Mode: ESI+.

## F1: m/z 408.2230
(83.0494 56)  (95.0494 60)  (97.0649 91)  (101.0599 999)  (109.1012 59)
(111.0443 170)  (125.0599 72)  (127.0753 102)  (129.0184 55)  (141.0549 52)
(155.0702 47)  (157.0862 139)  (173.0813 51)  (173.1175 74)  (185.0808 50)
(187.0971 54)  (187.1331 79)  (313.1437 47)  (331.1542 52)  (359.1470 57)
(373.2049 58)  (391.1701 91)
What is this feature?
Ion C18H34NO9+, likely [M+NH4]+ of C18H30O9; structure open. A better scan would help confirm this. Confidence 0.87. It comes off at 8.3 min.
Peaks:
  187.1331 C10H19O3+
  187.0971 C9H15O4+
  185.0808 C9H13O4+
  173.1175 C9H17O3+
  173.0813 C8H13O4+
  157.0862 C8H13O3+
  155.0702 C8H11O3+
  141.0549 C7H9O3+
  129.0184 C5H5O4+
  127.0753 C7H11O2+
  125.0599 C7H9O2+
  111.0443 C6H7O2+
  109.1012 C8H13+
  101.0599 C5H9O2+
  97.0649 C6H9O+
  95.0494 C6H7O+
  83.0494 C5H7O+

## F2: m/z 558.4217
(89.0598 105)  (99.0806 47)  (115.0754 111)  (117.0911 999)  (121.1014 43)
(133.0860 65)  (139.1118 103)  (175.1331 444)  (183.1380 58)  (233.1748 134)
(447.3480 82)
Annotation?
Tentatively PPG (9), CC(O)COC(C)COC(C)COC(C)COC(C)COC(C)COC(C)COC(C)COC(C)CO (C27H56O10, [M+NH4]+). Class: Organooxygen compounds. Confidence 0.65. It comes off at 8.4 min.
Peaks:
  233.1748 C12H25O4+
  183.1380 C11H19O2+
  175.1331 C9H19O3+
  139.1118 C9H15O+
  133.0860 C6H13O3+
  121.1014 C9H13+
  117.0911 C6H13O2+
  115.0754 C6H11O2+
  99.0806 C6H11O+
  89.0598 C4H9O2+
Candidates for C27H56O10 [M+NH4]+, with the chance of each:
  PPG (9), CC(O)COC(C)COC(C)COC(C)COC(C)COC(C)COC(C)COC(C)COC(C)CO, p=0.65
  not listed, p=0.35

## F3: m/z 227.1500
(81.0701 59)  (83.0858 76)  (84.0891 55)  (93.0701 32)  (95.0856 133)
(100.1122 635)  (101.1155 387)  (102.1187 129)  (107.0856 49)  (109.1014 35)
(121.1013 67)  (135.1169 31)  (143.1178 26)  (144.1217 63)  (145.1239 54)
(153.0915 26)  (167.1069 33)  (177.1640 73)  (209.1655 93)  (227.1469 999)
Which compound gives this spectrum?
Low-mass fragments fit 121.1013 C9H13+, 107.0856 C8H11+, 100.1122 C6H14N+, 95.0856 C7H11+. It comes off at 8.5 min.

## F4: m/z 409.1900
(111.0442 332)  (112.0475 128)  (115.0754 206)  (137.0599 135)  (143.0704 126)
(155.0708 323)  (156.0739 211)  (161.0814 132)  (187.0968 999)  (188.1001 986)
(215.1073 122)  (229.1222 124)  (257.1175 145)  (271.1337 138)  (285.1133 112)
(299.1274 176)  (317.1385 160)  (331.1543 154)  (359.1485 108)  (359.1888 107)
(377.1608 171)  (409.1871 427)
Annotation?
Low-mass fragments fit 161.0814 C7H13O4+, 155.0708 C8H11O3+, 143.0704 C7H11O3+, 137.0599 C8H9O2+, 115.0754 C6H11O2+, 111.0442 C6H7O2+. It comes off at 8.5 min.

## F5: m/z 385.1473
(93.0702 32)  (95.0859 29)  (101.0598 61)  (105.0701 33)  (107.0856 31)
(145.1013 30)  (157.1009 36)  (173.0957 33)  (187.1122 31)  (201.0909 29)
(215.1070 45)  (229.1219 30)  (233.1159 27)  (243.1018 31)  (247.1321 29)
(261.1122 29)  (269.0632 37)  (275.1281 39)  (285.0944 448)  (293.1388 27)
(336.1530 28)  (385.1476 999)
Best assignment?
Tentative composition C16H26NaO9+. A better scan would help confirm this. Confidence 0.68. It comes off at 8.5 min.
Peaks:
  385.1476 C16H26NaO9+ precursor
  293.1388 C16H21O5+ (loss of H5NaO4)
  285.0944 C11H18NaO7+
  269.0632 C10H14NaO7+
  261.1122 C15H17O4+
  243.1018 C15H15O3+
  233.1159 C12H18NaO3+
  229.1219 C15H17O2+
  215.1070 C14H15O2+
  201.0909 C13H13O2+
  187.1122 C13H15O+
  173.0957 C12H13O+
  157.1009 C12H13+
  145.1013 C11H13+
  107.0856 C8H11+
  105.0701 C8H9+
  101.0598 C5H9O2+
  95.0859 C7H11+
  93.0702 C7H9+

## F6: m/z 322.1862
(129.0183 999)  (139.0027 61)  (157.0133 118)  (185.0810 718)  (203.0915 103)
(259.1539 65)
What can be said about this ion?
Tentatively 1,3-Dibutyl citrate, CCCCOC(=O)CC(O)(CC(=O)OCCCC)C(=O)O or a related isomer (C14H24O7, [M+NH4]+). Class: Carboxylic acids and derivatives. Confidence 0.51. It comes off at 8.6 min.
Peaks:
  259.1539 C13H23O5+ (loss of CH5NO2)
  203.0915 C9H15O5+
  157.0133 C6H5O5+
  129.0183 C5H5O4+
Candidates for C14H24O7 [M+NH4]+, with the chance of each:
  1,3-Dibutyl citrate, CCCCOC(=O)CC(O)(CC(=O)OCCCC)C(=O)O, p=0.28
  5-butoxy-3-butoxycarbonyl-3-hydroxy-5-oxopentanoic acid, CCCCOC(=O)CC(O)(CC(=O)O)C(=O)OCCCC, p=0.09
  not listed, p=0.63

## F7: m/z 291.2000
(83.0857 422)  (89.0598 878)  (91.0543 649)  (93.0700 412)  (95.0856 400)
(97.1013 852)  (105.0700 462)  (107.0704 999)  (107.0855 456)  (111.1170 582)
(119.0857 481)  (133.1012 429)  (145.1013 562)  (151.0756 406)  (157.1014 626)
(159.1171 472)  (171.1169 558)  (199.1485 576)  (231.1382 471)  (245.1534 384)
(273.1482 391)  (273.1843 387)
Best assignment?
Low-mass fragments fit 111.1170 C8H15+, 107.0704 C4H11O3+, 97.1013 C7H13+, 91.0543 C7H7+, 89.0598 C4H9O2+, 83.0857 C6H11+. It comes off at 8.6 min.

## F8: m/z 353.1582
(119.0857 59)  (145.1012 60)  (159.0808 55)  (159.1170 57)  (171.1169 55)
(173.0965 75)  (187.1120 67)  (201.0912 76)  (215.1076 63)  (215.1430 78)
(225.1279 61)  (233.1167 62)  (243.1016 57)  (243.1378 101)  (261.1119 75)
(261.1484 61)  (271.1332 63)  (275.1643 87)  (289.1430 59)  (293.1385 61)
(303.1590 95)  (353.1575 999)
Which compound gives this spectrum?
Tentative composition C16H26NaO7+. Another ion of the same compound would help confirm this. Confidence 0.64. It comes off at 8.6 min.
Peaks:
  353.1575 C16H26NaO7+ precursor
  293.1385 C16H21O5+ (loss of H5NaO2)
  261.1484 C16H21O3+ (loss of H5NaO4)
  261.1119 C15H17O4+ (loss of CH9NaO3)
  243.1016 C15H15O3+
  233.1167 C14H17O3+
  215.1430 C15H19O+
  215.1076 C14H15O2+
  201.0912 C13H13O2+
  187.1120 C13H15O+
  173.0965 C12H13O+
  171.1169 C13H15+
  159.1170 C12H15+
  159.0808 C11H11O+
  145.1012 C11H13+
  119.0857 C9H11+

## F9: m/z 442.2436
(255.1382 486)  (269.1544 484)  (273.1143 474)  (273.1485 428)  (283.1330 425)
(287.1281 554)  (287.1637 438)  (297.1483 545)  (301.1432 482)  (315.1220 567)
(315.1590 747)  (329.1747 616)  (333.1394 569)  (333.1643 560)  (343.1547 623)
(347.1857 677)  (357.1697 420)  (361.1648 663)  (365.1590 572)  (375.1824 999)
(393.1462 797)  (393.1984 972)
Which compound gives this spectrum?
Ion C22H36NO8+, likely [M+NH4]+ of C22H32O8; structure open. Confidence 0.97. It comes off at 8.8 min.
Peaks:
  365.1590 C19H25O7+ (loss of C3H11NO)
  361.1648 C20H25O6+ (loss of C2H11NO2)
  357.1697 C21H25O5+ (loss of CH11NO3)
  347.1857 C20H27O5+ (loss of C2H9NO3)
  343.1547 C20H23O5+ (loss of C2H13NO3)
  329.1747 C20H25O4+
  315.1590 C19H23O4+
  297.1483 C19H21O3+

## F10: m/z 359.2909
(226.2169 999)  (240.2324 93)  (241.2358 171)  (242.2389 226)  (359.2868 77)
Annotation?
Tentative formulas, best first: C19H39N2O4+ (57% of fragment height). It comes off at 9.0 min.

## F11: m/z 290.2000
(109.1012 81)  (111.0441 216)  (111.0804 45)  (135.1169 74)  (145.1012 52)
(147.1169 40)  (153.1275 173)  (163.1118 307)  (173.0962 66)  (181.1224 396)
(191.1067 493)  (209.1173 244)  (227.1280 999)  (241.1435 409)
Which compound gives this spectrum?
Low-mass fragments fit 153.1275 C10H17O+, 109.1012 C8H13+. It comes off at 9.1 min.

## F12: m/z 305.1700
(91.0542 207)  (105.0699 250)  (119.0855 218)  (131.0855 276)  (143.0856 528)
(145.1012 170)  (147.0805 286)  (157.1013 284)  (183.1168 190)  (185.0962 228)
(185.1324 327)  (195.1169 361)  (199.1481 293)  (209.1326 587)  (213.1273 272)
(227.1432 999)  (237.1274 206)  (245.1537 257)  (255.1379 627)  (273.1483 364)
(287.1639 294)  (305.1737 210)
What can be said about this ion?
Low-mass fragments fit 157.1013 C12H13+, 145.1012 C11H13+, 143.0856 C11H11+, 131.0855 C10H11+, 119.0855 C9H11+, 105.0699 C8H9+, 91.0542 C7H7+. It comes off at 9.2 min.

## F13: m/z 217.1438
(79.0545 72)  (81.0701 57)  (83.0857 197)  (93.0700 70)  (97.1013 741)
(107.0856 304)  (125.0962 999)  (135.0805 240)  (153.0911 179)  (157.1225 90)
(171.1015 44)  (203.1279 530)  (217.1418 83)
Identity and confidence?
Likely Dimethyl azelate, COC(=O)CCCCCCCC(=O)OC (C11H20O4, [M+H]+). Confidence 0.71. It comes off at 9.3 min.
Peaks:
  217.1418 C11H21O4+ precursor
  203.1279 C10H19O4+ (loss of CH2)
  171.1015 C9H15O3+ (loss of C2H6O)
  157.1225 C9H17O2+ (*CCCCCCCC(=O)OC)
  153.0911 C9H13O2+ (loss of C2H8O2)
  135.0805 C9H11O+ (loss of C2H10O3)
  125.0962 C8H13O+ (loss of C3H8O3)
  107.0856 C8H11+
  97.1013 C7H13+
  93.0700 C7H9+
  83.0857 C6H11+
  81.0701 C6H9+
  79.0545 C6H7+
Candidates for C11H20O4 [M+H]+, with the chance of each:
  Dimethyl azelate, COC(=O)CCCCCCCC(=O)OC, p=0.71
  10-Methoxy-10-oxodecanoic acid, COC(=O)CCCCCCCCC(=O)O, p=0.04
  not listed, p=0.25

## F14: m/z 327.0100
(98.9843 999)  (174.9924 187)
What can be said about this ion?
Tentative composition C9H19Cl3O4P+. Class: Organic phosphoric acids and derivatives. Confidence 0.88. It comes off at 9.3 min.
Candidates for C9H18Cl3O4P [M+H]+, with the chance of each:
  Tris(1-chloro-2-propyl)phosphate, CC(CCl)OP(=O)(OC(C)CCl)OC(C)CCl, p=0.30
  Tris(2-chloropropyl) phosphate, CC(Cl)COP(=O)(OCC(C)Cl)OCC(C)Cl, p=0.04
  not listed, p=0.66

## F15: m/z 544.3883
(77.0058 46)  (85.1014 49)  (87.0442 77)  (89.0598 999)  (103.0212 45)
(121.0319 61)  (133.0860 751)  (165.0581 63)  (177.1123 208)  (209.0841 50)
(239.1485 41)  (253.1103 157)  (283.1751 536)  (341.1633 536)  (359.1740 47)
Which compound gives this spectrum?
Low-mass fragments fit 133.0860 C6H13O3+, 89.0598 C4H9O2+, 87.0442 C4H7O2+. It comes off at 9.4 min.

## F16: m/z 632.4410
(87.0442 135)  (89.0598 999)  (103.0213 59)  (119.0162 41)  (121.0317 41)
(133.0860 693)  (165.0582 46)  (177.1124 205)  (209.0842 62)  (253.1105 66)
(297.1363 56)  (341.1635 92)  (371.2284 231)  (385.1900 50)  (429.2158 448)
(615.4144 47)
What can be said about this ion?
Low-mass fragments fit 133.0860 C6H13O3+, 89.0598 C4H9O2+, 87.0442 C4H7O2+. It comes off at 9.4 min.

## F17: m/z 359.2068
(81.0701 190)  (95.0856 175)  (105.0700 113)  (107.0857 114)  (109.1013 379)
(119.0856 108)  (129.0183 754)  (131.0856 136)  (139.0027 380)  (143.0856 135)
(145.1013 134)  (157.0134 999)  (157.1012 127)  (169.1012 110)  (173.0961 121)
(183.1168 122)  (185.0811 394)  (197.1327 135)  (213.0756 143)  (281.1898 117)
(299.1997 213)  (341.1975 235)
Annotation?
Ion C18H31O7+, likely [M+H]+ of C18H30O7; structure open. Class: Carboxylic acids and derivatives. Confidence 0.90. It comes off at 9.4 min.
Peaks:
  213.0756 C10H13O5+
  197.1327 C15H17+
  185.0811 C9H13O4+
  183.1168 C14H15+
  173.0961 C12H13O+
  169.1012 C13H13+
  157.1012 C12H13+
  157.0134 C6H5O5+
  145.1013 C11H13+
  143.0856 C11H11+
  131.0856 C10H11+
  129.0183 C5H5O4+
  119.0856 C9H11+
  109.1013 C8H13+
  107.0857 C8H11+
  105.0700 C8H9+
  95.0856 C7H11+
  81.0701 C6H9+

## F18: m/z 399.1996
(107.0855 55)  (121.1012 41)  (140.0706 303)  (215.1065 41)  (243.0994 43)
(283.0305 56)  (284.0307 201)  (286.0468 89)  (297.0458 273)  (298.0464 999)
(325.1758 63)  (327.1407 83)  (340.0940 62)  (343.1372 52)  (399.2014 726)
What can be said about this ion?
Tentative composition C18H32NaO8+. A better scan would help confirm this. Some main peaks are unassigned, so the spectrum may be mixed. It comes off at 9.4 min.

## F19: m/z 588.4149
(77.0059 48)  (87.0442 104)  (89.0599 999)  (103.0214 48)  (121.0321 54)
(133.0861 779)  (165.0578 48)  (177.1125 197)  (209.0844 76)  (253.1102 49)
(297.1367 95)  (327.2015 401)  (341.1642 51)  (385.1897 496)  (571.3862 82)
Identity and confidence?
Tentative composition C28H62NO9S+. Confidence 0.64. It comes off at 9.5 min.
Peaks:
  571.3862 C28H59O9S+ (loss of NH3)
  327.2015 C14H31O8+
  297.1367 C12H25O6S+
  253.1102 C10H21O5S+
  209.0844 C8H17O4S+
  177.1125 C8H17O4+
  165.0578 C6H13O3S+
  133.0861 C6H13O3+
  121.0321 C4H9O2S+
  103.0214 C4H7OS+
  89.0599 C4H9O2+
  87.0442 C4H7O2+
  77.0059 C2H5OS+

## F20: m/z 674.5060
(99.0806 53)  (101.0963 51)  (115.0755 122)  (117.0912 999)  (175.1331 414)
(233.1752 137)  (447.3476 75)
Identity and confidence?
Likely PPG (11), CC(O)COC(C)COC(C)COC(C)COC(C)COC(C)COC(C)COC(C)COC(C)COC(C)COC(C)CO (C33H68O12, [M+NH4]+). Confidence 0.71. It comes off at 9.5 min.
Peaks:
  233.1752 C12H25O4+
  175.1331 C9H19O3+
  117.0912 C6H13O2+
  115.0755 C6H11O2+
  101.0963 C6H13O+
  99.0806 C6H11O+
Candidates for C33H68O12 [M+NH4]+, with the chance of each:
  PPG (11), CC(O)COC(C)COC(C)COC(C)COC(C)COC(C)COC(C)COC(C)COC(C)COC(C)COC(C)CO, p=0.71
  not listed, p=0.29

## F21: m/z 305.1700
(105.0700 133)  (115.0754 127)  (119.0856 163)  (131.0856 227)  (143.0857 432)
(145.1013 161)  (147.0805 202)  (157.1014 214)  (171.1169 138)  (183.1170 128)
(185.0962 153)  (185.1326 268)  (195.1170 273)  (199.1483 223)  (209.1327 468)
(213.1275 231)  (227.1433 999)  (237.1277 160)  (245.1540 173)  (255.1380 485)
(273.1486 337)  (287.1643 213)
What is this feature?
Low-mass fragments fit 171.1169 C13H15+, 157.1014 C12H13+, 145.1013 C11H13+, 143.0857 C11H11+, 131.0856 C10H11+, 119.0856 C9H11+, 115.0754 C6H11O2+, 105.0700 C8H9+. It comes off at 9.7 min.

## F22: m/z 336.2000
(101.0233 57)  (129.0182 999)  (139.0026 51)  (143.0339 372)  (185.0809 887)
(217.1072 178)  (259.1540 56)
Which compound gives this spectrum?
Low-mass fragments fit 129.0182 C5H5O4+, 101.0233 C4H5O3+. It comes off at 9.8 min.

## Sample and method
Source given for the study: environmental samples
Instrument: Q Exactive
Preparation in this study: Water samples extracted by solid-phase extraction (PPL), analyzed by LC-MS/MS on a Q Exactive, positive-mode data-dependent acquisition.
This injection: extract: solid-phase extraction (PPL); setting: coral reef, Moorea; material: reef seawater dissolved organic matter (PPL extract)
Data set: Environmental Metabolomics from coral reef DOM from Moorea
